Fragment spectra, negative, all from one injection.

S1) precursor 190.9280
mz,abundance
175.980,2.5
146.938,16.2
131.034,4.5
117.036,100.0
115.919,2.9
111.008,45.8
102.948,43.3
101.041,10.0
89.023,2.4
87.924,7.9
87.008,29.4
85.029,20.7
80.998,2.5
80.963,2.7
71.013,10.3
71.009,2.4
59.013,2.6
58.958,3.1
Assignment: Reads as inorganic or metal-containing ion. A better scan would help confirm this. (p = 0.78) The spectrum may be mixed. It comes off at 0.9 min. Collision energy 57.

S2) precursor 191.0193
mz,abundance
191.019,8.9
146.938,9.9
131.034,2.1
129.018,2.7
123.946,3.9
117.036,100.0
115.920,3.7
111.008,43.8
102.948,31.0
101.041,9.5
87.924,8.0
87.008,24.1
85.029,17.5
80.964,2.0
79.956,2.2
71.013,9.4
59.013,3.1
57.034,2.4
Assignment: Fragments: 111.008 C5H3O3-, 87.008 C3H3O3-, 85.029 C4H5O2-. Likely Citric acid, O=C(O)CC(O)(CC(=O)O)C(=O)O (C6H8O7, [M-H]-). The spectrum may be mixed. It comes off at 0.9 min. Collision energy 57.

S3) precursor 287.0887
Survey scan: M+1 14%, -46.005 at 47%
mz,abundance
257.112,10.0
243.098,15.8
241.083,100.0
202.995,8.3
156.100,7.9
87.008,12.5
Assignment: Ion formula C11H15N2O7-; adduct and structure open. Class: Pyrimidine nucleosides. A better scan would help confirm this. (p = 0.97). It comes off at 0.9 min. Collision energy 57.

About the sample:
Acquired on: Thermo Q Exactive HF hybrid Orbitrap
Material: bacterial growth medium
Medium: Brain Heart Infusion
Run type: medium control
Dose: 20 µM
Sample metadata: sample source: bacterial growth media; factor: Hexachlorophene
Title: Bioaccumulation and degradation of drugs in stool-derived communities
